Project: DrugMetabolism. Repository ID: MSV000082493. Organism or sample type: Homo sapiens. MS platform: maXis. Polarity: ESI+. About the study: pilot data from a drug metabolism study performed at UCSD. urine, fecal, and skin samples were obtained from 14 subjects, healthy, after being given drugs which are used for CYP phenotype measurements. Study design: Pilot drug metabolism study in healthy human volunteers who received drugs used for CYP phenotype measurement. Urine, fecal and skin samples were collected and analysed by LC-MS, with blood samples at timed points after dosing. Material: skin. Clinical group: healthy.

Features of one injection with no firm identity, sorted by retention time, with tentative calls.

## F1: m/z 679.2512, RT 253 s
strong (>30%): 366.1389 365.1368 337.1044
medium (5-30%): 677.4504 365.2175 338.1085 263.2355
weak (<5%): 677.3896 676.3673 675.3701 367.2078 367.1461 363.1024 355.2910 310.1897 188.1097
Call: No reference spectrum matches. Tentative formulas, best first: C35H39N2O12+ 0.14.

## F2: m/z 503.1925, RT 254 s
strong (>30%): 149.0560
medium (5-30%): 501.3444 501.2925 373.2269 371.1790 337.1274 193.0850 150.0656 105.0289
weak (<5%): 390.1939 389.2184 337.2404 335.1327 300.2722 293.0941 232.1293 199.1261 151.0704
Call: Ion formula probably C26H31O10+. This scan alone may not settle the call. Some main peaks are unassigned, so the spectrum may be mixed.

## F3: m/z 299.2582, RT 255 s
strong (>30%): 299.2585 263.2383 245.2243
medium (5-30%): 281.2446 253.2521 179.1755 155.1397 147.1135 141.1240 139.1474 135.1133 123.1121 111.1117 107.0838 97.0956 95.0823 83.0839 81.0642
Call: Ion formula C18H35O3+; adduct and structure open. This scan alone may not settle the call.

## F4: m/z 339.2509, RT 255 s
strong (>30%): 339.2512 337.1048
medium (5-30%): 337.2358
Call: Ion formula probably C18H36NaO4+. Some main peaks are unassigned, so the spectrum may be mixed.

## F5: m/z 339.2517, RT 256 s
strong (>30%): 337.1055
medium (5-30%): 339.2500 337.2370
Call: Ion formula probably C18H36NaO4+. This scan alone may not settle the call. Some main peaks are unassigned, so the spectrum may be mixed.

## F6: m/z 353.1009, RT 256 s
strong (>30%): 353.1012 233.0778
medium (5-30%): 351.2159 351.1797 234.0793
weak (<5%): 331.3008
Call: C18H18NaO6+; most likely C18H18O6 as [M+Na]+. No structure assigned. This scan alone may not settle the call.
Ranked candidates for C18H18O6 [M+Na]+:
- 4-(2-hydroxybenzoyl)oxybutyl 2-hydroxybenzoate, O=C(OCCCCOC(=O)c1ccccc1O)c1ccccc1O (in silico), p=14%
- 3-(2-hydroxybenzoyl)oxybutyl 2-hydroxybenzoate, CC(CCOC(=O)c1ccccc1O)OC(=O)c1ccccc1O, p=5%
- none of these, p=81%

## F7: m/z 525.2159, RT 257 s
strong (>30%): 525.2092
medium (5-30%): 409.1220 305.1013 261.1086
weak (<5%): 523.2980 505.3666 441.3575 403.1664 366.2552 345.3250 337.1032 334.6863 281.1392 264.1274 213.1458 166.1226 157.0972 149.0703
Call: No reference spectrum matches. No formula scored well.

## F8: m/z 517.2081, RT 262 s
strong (>30%): 149.0574 [C9H9O2+]
medium (5-30%): 351.1445 [C18H23O7+] 308.1264 307.1203 193.0849 [C11H13O3+] 150.0622 105.0300
weak (<5%): 515.3692 515.2797 194.0835 113.0561
Call: Ion formula probably C27H33O10+. Another ion of the same compound would help confirm this.
